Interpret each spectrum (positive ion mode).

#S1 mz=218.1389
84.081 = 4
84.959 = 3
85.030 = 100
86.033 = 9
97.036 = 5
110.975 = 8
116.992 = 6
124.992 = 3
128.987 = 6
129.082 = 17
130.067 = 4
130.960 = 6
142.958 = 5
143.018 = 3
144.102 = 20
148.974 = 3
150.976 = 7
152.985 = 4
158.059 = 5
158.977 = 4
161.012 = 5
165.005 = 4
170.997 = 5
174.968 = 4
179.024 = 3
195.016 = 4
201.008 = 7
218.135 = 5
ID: Composition C10H20NO4+; not identified further. Some main peaks are unassigned, so the spectrum may be mixed. RT = 0.4 min

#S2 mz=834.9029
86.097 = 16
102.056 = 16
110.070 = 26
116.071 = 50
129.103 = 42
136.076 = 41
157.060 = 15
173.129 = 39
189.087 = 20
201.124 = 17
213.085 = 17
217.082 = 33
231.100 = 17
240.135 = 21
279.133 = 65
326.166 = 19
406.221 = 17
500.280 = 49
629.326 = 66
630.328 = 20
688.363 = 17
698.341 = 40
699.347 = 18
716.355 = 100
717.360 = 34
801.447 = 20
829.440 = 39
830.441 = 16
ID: Small ions: 173.129 C8H17N2O2+, 136.076 C8H10NO+, 129.103 C6H13N2O+, 116.071 C5H10NO2+, 102.056 C4H8NO2+, 86.097 C5H12N+. RT = 3.1 min

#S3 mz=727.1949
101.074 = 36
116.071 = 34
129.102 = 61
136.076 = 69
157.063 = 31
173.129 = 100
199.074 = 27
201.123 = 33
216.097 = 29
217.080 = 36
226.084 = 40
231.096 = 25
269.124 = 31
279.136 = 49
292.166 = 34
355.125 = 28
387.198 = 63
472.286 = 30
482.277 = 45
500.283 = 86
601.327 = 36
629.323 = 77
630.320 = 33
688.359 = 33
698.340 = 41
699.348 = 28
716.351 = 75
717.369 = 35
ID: Small ions: 173.129 C8H17N2O2+, 116.071 C5H10NO2+. RT = 3.2 min

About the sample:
Species: Homo sapiens
Instrument: maXis
Material: breast milk
Extract: methanol-water (4:1)
Method: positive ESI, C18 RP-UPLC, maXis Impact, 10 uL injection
Clinical group: healthy
Keywords: breast milk, GNPS, SEED CMI
